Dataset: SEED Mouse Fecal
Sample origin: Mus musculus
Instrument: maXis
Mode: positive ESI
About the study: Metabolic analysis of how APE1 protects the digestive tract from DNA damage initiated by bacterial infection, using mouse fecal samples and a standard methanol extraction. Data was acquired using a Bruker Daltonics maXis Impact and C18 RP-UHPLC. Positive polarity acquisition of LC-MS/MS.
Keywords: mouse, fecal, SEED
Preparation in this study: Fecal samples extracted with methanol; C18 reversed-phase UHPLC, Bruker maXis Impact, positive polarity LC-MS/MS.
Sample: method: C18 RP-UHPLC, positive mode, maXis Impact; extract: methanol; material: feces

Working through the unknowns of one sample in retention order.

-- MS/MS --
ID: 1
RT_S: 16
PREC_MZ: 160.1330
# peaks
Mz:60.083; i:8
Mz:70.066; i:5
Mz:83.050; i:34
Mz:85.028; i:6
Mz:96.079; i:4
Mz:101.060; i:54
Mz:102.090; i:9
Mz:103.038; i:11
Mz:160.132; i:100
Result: Composition C8H18NO2+; not identified further. This scan alone may not settle the call.

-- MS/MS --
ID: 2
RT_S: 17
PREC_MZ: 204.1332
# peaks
Mz:71.060; i:18; annotation:C3H7N2+
Mz:84.081; i:6; annotation:C5H10N+
Mz:85.029; i:24; annotation:C4H5O2+
Mz:88.087; i:6; annotation:C3H10N3+
Mz:98.059; i:6; annotation:C5H8NO+
Mz:99.045; i:5
Mz:100.076; i:31; annotation:C5H10NO+
Mz:126.054; i:3
Mz:126.093; i:4
Mz:127.087; i:3
Mz:130.085; i:3
Mz:134.081; i:6; annotation:C5H12NO3+ (loss of C3H6N2)
Mz:138.054; i:3
Mz:144.102; i:8; annotation:C7H14NO2+ (loss of CH4N2O)
Mz:158.129; i:100; annotation:C7H16N3O+ (loss of CH2O2)
Mz:159.130; i:9
Mz:204.134; i:38; annotation:C8H18N3O3+ precursor
Result: Tentative composition C8H18N3O3+. Estimated probability 0.85.

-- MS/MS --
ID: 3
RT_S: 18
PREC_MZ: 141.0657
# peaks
Mz:68.050; i:7; annotation:C4H6N+ (loss of C2H3NO2)
Mz:81.045; i:100; annotation:C4H5N2+ (*Cc1c[nH]cn1)
Mz:82.051; i:8
Mz:93.046; i:17
Mz:95.060; i:46; annotation:C5H7N2+ (loss of CH2O2)
Mz:96.064; i:4
Mz:121.040; i:6
Mz:123.055; i:18; annotation:C6H7N2O+ (loss of H2O)
Result: [M+H]+ of C6H8N2O2, probably imidazole propionate, O=C(O)CCc1c[nH]cn1. Estimated probability 0.70.
Chance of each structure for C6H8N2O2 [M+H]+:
  0.70 imidazole propionate, O=C(O)CCc1c[nH]cn1
  0.30 other

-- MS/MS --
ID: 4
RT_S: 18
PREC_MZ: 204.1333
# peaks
Mz:70.067; i:7
Mz:71.051; i:8
Mz:71.061; i:15
Mz:84.044; i:9; annotation:C4H6NO+
Mz:84.081; i:20; annotation:C5H10N+
Mz:85.028; i:38; annotation:C4H5O2+
Mz:98.060; i:14; annotation:C5H8NO+
Mz:100.076; i:48; annotation:C5H10NO+
Mz:112.077; i:7
Mz:120.953; i:6
Mz:126.090; i:15; annotation:C7H12NO+ (loss of CH6N2O2)
Mz:127.024; i:8
Mz:134.080; i:7; annotation:C5H12NO3+ (loss of C3H6N2)
Mz:138.055; i:12
Mz:138.964; i:11
Mz:144.066; i:6; annotation:C6H10NO3+ (loss of C2H8N2)
Mz:144.100; i:8
Mz:145.035; i:7
Mz:148.960; i:7
Mz:156.974; i:11
Mz:158.128; i:100; annotation:C7H16N3O+ (loss of CH2O2)
Mz:204.132; i:29; annotation:C8H18N3O3+ precursor
Result: Tentative composition C8H18N3O3+. Estimated probability 0.85.

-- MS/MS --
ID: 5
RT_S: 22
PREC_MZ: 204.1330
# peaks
Mz:71.052; i:11
Mz:71.059; i:13
Mz:84.081; i:4; annotation:C5H10N+
Mz:85.029; i:15; annotation:C4H5O2+
Mz:88.087; i:4
Mz:98.060; i:4
Mz:99.043; i:4
Mz:100.076; i:12; annotation:C5H10NO+
Mz:117.055; i:3
Mz:126.091; i:3
Mz:127.025; i:3
Mz:134.081; i:6; annotation:C5H12NO3+ (loss of C3H6N2)
Mz:144.065; i:3
Mz:158.129; i:100; annotation:C7H16N3O+ (loss of CH2O2)
Mz:159.132; i:5
Mz:204.134; i:35; annotation:C8H18N3O3+ precursor
Result: Tentative composition C8H18N3O3+. Estimated probability 0.85.

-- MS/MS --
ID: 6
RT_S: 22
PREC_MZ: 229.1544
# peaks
Mz:70.066; i:17
Mz:84.081; i:18; annotation:C5H10N+
Mz:96.081; i:5; annotation:C6H10N+
Mz:100.076; i:28; annotation:C5H10NO+
Mz:114.055; i:11; annotation:C5H8NO2+
Mz:114.091; i:7; annotation:C6H12NO+
Mz:116.070; i:4
Mz:124.076; i:5; annotation:C7H10NO+
Mz:142.086; i:100; annotation:C7H12NO2+ (loss of C4H9NO)
Mz:143.089; i:6
Mz:229.154; i:97; annotation:C11H21N2O3+ precursor
Result: Tentatively Tmap, CC(C(=O)N1CCCC1C(=O)[O-])[N+](C)(C)C (C11H21N2O3, [M]+). Class: Carboxylic acids and derivatives. Estimated probability 0.65.
Chance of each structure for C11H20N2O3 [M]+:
  0.65 Tmap, CC(C(=O)N1CCCC1C(=O)[O-])[N+](C)(C)C
  0.35 other

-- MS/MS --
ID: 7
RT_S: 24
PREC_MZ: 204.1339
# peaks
Mz:71.051; i:16
Mz:71.059; i:16
Mz:88.086; i:4; annotation:C3H10N3+
Mz:99.045; i:7; annotation:C5H7O2+
Mz:117.055; i:4; annotation:C5H9O3+ (loss of C3H9N3)
Mz:134.081; i:5; annotation:C5H12NO3+ (loss of C3H6N2)
Mz:158.128; i:100; annotation:C7H16N3O+ (loss of CH2O2)
Mz:159.132; i:6
Mz:204.134; i:31; annotation:C8H18N3O3+ precursor
Result: Tentative composition C8H18N3O3+. Estimated probability 0.85.

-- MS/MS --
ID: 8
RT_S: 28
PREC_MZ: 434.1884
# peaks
Mz:112.039; i:5; annotation:C5H6NO2+
Mz:112.112; i:5; annotation:C7H14N+
Mz:127.086; i:17; annotation:C6H11N2O+
Mz:159.058; i:6; annotation:C6H11N2OS+
Mz:169.097; i:49; annotation:C8H13N2O2+
Mz:183.113; i:7; annotation:C9H15N2O2+
Mz:201.069; i:36
Mz:203.081; i:9; annotation:C11H11N2O2+
Mz:235.056; i:7
Mz:240.171; i:9; annotation:C12H22N3O2+
Mz:257.196; i:10; annotation:C12H25N4O2+
Mz:266.098; i:5; annotation:C9H20N3O2S2+
Mz:272.143; i:10
Mz:289.170; i:6
Mz:304.114; i:5; annotation:C12H22N3O2S2+
Mz:306.132; i:11
Mz:323.156; i:20; annotation:C12H27N4O2S2+
Mz:374.167; i:8; annotation:C15H28N5O2S2+ (loss of C2H4O2)
Mz:392.178; i:18; annotation:C15H30N5O3S2+ (loss of C2H2O)
Mz:416.178; i:9; annotation:C17H30N5O3S2+ (loss of H2O)
Mz:417.167; i:5
Mz:434.188; i:100; annotation:C17H32N5O4S2+ precursor
Result: C17H32N5O4S2+; most likely C17H31N5O4S2 as [M+H]+. No structure assigned. Class: Carboxylic acids and derivatives. Estimated probability 0.85.

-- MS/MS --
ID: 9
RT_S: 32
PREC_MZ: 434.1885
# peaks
Mz:112.039; i:5; annotation:C5H6NO2+
Mz:112.112; i:5; annotation:C7H14N+
Mz:127.086; i:22; annotation:C6H11N2O+
Mz:159.059; i:7; annotation:C6H11N2OS+
Mz:169.097; i:58; annotation:C8H13N2O2+
Mz:170.100; i:6
Mz:183.112; i:6; annotation:C9H15N2O2+
Mz:201.069; i:36
Mz:235.057; i:7
Mz:240.170; i:7; annotation:C12H22N3O2+
Mz:257.197; i:9; annotation:C12H25N4O2+
Mz:272.142; i:9; annotation:C12H22N3O2S+
Mz:289.169; i:7; annotation:C12H25N4O2S+
Mz:304.114; i:5; annotation:C12H22N3O2S2+
Mz:306.129; i:10; annotation:C12H24N3O2S2+
Mz:323.157; i:19; annotation:C12H27N4O2S2+
Mz:374.167; i:8; annotation:C15H28N5O2S2+ (loss of C2H4O2)
Mz:392.178; i:17; annotation:C15H30N5O3S2+ (loss of C2H2O)
Mz:393.181; i:4
Mz:416.177; i:11; annotation:C17H30N5O3S2+ (loss of H2O)
Mz:417.169; i:5
Mz:434.188; i:100; annotation:C17H32N5O4S2+ precursor
Result: C17H32N5O4S2+; most likely C17H31N5O4S2 as [M+H]+. No structure assigned. Class: Carboxylic acids and derivatives. Estimated probability 0.85.

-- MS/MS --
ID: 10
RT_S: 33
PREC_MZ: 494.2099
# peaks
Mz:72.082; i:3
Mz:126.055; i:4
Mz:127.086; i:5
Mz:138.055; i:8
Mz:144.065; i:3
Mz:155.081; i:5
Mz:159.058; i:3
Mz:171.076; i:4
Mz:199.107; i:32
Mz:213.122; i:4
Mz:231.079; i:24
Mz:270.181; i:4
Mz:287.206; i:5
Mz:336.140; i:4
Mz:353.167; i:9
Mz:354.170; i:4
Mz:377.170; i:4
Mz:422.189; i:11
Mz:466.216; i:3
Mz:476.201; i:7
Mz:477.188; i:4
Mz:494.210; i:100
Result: Tentative formulas, best first: C27H32N3O4S+ (83% of fragment height). Small ions: 171.076 C7H11N2O3+, 155.081 C7H11N2O2+, 144.065 C6H10NO3+, 138.055 C7H8NO2+, 127.086 C6H11N2O+, 126.055 C6H8NO2+.

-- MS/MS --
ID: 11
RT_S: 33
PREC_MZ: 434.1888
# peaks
Mz:112.039; i:5; annotation:C5H6NO2+
Mz:112.112; i:5; annotation:C7H14N+
Mz:127.086; i:20; annotation:C6H11N2O+
Mz:159.058; i:8; annotation:C6H11N2OS+
Mz:169.097; i:54; annotation:C8H13N2O2+
Mz:170.100; i:6
Mz:183.112; i:6; annotation:C9H15N2O2+
Mz:201.069; i:38
Mz:235.056; i:7
Mz:240.170; i:8; annotation:C12H22N3O2+
Mz:257.197; i:10; annotation:C12H25N4O2+
Mz:272.142; i:9; annotation:C12H22N3O2S+
Mz:289.169; i:7; annotation:C12H25N4O2S+
Mz:304.114; i:5; annotation:C12H22N3O2S2+
Mz:306.131; i:10
Mz:323.157; i:18; annotation:C12H27N4O2S2+
Mz:374.167; i:7; annotation:C15H28N5O2S2+ (loss of C2H4O2)
Mz:392.178; i:19; annotation:C15H30N5O3S2+ (loss of C2H2O)
Mz:393.181; i:5
Mz:416.178; i:12; annotation:C17H30N5O3S2+ (loss of H2O)
Mz:417.167; i:5
Mz:434.188; i:100; annotation:C17H32N5O4S2+ precursor
Result: C17H32N5O4S2+; most likely C17H31N5O4S2 as [M+H]+. No structure assigned. This scan alone may not settle the call. Estimated probability 0.80.

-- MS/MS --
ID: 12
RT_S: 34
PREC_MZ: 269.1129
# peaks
Mz:84.082; i:7
Mz:91.054; i:15; annotation:C7H7+
Mz:110.035; i:10
Mz:110.072; i:11
Mz:119.050; i:22; annotation:C8H7O+
Mz:120.081; i:42; annotation:C8H10N+
Mz:121.085; i:7
Mz:123.044; i:25; annotation:C7H7O2+
Mz:123.080; i:9; annotation:C8H11O+
Mz:135.029; i:26
Mz:136.075; i:100; annotation:C8H10NO+
Mz:137.059; i:12; annotation:C8H9O2+
Mz:137.078; i:9
Mz:139.049; i:13; annotation:C6H7N2O2+
Mz:147.044; i:10; annotation:C9H7O2+
Mz:150.056; i:8; annotation:C8H8NO2+
Mz:152.055; i:84; annotation:C4H10NO5+
Mz:153.039; i:12
Mz:153.057; i:11
Mz:160.076; i:12; annotation:C10H10NO+
Mz:165.054; i:53; annotation:C9H9O3+
Mz:182.082; i:17
Result: Tentatively Ser-Tyr, NC(CO)C(=O)NC(Cc1ccc(O)cc1)C(=O)O or a related isomer (C12H16N2O5, [M+H]+). Estimated probability 0.56.
Chance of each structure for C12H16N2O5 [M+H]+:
  0.56 Ser-Tyr, NC(CO)C(=O)NC(Cc1ccc(O)cc1)C(=O)O
  0.04 Tyrosyl-Serine, NC(Cc1ccc(O)cc1)C(=O)NC(CO)C(=O)O
  0.40 other

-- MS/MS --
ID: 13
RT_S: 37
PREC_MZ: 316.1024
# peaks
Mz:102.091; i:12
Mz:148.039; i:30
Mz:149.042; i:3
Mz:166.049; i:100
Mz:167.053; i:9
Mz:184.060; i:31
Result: Mass differences fit C5H8O4 to 184.060. Small ions: 102.091 C5H12NO+.

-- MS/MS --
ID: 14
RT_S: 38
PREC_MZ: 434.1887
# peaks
Mz:112.039; i:5; annotation:C5H6NO2+
Mz:112.112; i:5; annotation:C7H14N+
Mz:127.086; i:21; annotation:C6H11N2O+
Mz:159.058; i:9; annotation:C6H11N2OS+
Mz:169.097; i:58; annotation:C8H13N2O2+
Mz:170.100; i:6
Mz:183.112; i:7; annotation:C9H15N2O2+
Mz:201.069; i:39
Mz:235.057; i:7
Mz:240.170; i:9; annotation:C12H22N3O2+
Mz:257.197; i:10; annotation:C12H25N4O2+
Mz:272.142; i:10; annotation:C12H22N3O2S+
Mz:289.169; i:8; annotation:C12H25N4O2S+
Mz:304.114; i:5; annotation:C12H22N3O2S2+
Mz:306.130; i:11; annotation:C12H24N3O2S2+
Mz:323.157; i:19; annotation:C12H27N4O2S2+
Mz:374.168; i:8
Mz:392.178; i:17; annotation:C15H30N5O3S2+ (loss of C2H2O)
Mz:393.181; i:4
Mz:416.178; i:11; annotation:C17H30N5O3S2+ (loss of H2O)
Mz:417.168; i:5
Mz:434.188; i:100; annotation:C17H32N5O4S2+ precursor
Result: C17H32N5O4S2+; most likely C17H31N5O4S2 as [M+H]+. No structure assigned. Estimated probability 0.85.

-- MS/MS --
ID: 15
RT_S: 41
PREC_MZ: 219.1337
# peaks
Mz:60.046; i:13
Mz:70.066; i:5
Mz:84.046; i:5
Mz:84.964; i:4
Mz:85.031; i:5
Mz:86.097; i:100; annotation:C5H12N+
Mz:87.102; i:4
Mz:116.051; i:4
Mz:128.108; i:4; annotation:C7H14NO+ (loss of C2H5NO3)
Mz:130.066; i:12; annotation:C9H8N+ (loss of H11NO4)
Mz:132.044; i:16
Mz:132.101; i:41; annotation:C6H14NO2+ (loss of C3H5NO2)
Mz:133.075; i:4
Mz:136.921; i:5
Mz:144.101; i:5; annotation:C7H14NO2+ (loss of C2H5NO2)
Mz:157.076; i:4
Mz:158.060; i:12
Mz:160.081; i:6
Mz:173.127; i:5; annotation:C8H17N2O2+ (loss of CH2O2)
Result: C9H19N2O4+; most likely C9H18N2O4 as [M+H]+. No structure assigned. This scan alone may not settle the call. Estimated probability 0.93.
Chance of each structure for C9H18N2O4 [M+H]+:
  0.17 Serylleucine, CC(C)CC(NC(=O)C(N)CO)C(=O)O
  0.05 Ser-Ile, CCC(C)C(NC(=O)C(N)CO)C(=O)O
  0.03 Leu-Ser, CC(C)CC(N)C(=O)NC(CO)C(=O)O
  0.75 other
